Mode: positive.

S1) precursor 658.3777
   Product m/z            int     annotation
       70.0658             10       C4H8N+
       86.0972              5      C5H12N+
      120.0832              9
      158.1196             10
      183.1493              5   C10H19N2O+
      186.1108              6
      195.0914              6    C13H11N2+
      217.1334             21   C13H17N2O+
      229.1544            100  C11H21N2O3+
      230.1595             15
      245.1306              6
      246.1315              5
      283.1647             26  C14H23N2O4+
      473.2745              8
What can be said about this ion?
Ion C34H52N5O8+, likely [M+H]+ of C34H51N5O8; structure open. (p = 0.73). Observed at 317 s.

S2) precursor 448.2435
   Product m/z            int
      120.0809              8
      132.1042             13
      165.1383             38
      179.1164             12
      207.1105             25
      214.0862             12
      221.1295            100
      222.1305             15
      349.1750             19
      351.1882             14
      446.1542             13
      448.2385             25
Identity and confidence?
Low-mass fragments fit 165.1383 C10H17N2+, 120.0809 C8H10N+. Observed at 318 s.

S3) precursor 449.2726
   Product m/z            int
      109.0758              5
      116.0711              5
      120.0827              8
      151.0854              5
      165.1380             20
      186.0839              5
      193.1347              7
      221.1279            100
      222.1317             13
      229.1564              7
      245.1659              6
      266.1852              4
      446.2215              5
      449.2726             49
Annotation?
Low-mass fragments fit 116.0711 C5H10NO2+, 109.0758 C6H9N2+. Observed at 319 s.

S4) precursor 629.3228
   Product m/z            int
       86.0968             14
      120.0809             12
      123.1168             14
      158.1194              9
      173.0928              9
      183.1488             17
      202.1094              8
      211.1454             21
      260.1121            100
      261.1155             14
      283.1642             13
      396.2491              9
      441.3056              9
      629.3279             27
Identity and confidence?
Low-mass fragments fit 123.1168 C9H15+, 120.0809 C8H10N+, 86.0968 C5H12N+. Observed at 325 s.

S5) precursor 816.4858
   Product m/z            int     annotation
       86.0974             11      C5H12N+
      136.0759            100     C8H10NO+
      137.0795             10
      235.1081             14  C12H15N2O3+
      245.1857             12  C12H25N2O3+
      338.2078             56
      339.2113             11
      348.1919             12  C18H26N3O4+
      473.2764             35
      501.2708            100
      502.2746             30
      572.3079             88  C29H42N5O7+
      573.3109             32
      685.3920             16 C35H53N6O8+ (loss of C6H13NO2)
What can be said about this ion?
Ion C41H66N7O10+, likely [M+H]+ of C41H65N7O10; structure open. (p = 0.75). Observed at 328 s.

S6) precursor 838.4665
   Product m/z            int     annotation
      136.0760              2     C8H10NO+
      163.0370              1
      245.1099              1   C5H17N4O7+
      501.2674              2
      572.3095              1
      612.2968              1
      679.3779              1 C34H52N6NaO7+ (loss of C7H13NO3)
      707.3881              1
      725.3856              8
      726.3890              3
      727.3846              1
      835.4117              1
      836.3280              1
      838.4677            100    precursor
Identity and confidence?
Ion C41H65N7NaO10+, likely [M+Na]+ of C41H65N7O10; structure open. (p = 0.79). Observed at 329 s.

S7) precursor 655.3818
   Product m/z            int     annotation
       70.0659             13       C4H8N+
      120.0827              7
      183.1494             49   C10H19N2O+
      211.1429             24   C9H17N5O+•
      228.1715             70  C11H22N3O2+
      229.1581              9     C16H21O+
      245.1276              5
      281.1503            100
      282.1539             21
      428.2176             27  C23H30N3O5+
      429.2236              6
      525.2699              7 C28H37N4O6+ (loss of C6H14N2O)
      653.2961              6
      653.3886              7
Identity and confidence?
Ion C34H51N6O7+, likely [M+H]+ of C34H50N6O7; structure open. (p = 0.84). Observed at 330 s.

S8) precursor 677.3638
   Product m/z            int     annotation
      120.0813              2      C8H10N+
      151.0773              2
      183.1513              2
      250.1544              4
      253.1525              2 C11H22N2NaO3+
      353.2332              2
      414.1865              2
      422.2085              3
      494.2713             12
      495.2701              3
      675.2936              2
      675.3619              3
      675.4019              3
      677.3631            100    precursor
Annotation?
Ion C34H50N6NaO7+, likely [M+Na]+ of C34H50N6O7; structure open. Another ion of the same compound would help confirm this. (p = 0.80). Observed at 330 s.

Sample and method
Source given for the study: food fermentation metagenome
Acquired on: maXis
Preparation in this study: Standard ethanol extraction; C18 reversed-phase UHPLC; Bruker maXis Impact QTOF, positive mode data-dependent MS/MS.
Extract: ethanol
Beverage type: coffee
Method: C18 UHPLC, positive mode, maXis Impact
Material: Coffee, iced, unsweetened, Starbucks
Data set: GFOP - Food - Beverage - plate28 beverage
Repository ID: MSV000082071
